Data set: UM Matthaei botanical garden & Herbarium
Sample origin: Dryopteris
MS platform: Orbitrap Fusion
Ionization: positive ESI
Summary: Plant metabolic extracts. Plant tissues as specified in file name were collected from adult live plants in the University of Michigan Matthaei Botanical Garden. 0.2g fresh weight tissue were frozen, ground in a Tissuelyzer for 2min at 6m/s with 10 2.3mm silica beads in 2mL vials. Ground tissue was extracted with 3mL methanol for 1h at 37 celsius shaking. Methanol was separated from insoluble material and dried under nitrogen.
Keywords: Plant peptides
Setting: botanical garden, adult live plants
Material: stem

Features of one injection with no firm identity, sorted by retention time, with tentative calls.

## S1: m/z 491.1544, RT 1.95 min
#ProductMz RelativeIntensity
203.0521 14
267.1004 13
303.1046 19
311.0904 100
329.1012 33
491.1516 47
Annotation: Neutral losses: C6H10O5 to 329.1012, C6H12O6 to 311.0904.

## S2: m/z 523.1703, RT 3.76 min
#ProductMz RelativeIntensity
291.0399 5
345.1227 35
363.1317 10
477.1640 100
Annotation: Neutral losses: CH2O2 to 477.1640. Formula candidates: C27H27N2O9+ (score 0.29, explains 92%); C23H33NaO10P+ (score 0.17, explains 92%); C18H37O13P2+ (score 0.15, explains 92%).

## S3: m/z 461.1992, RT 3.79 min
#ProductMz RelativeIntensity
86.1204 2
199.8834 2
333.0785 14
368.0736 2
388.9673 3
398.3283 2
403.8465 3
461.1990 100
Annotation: Ion formula probably C19H34NaO11+. This scan alone may not settle the call.
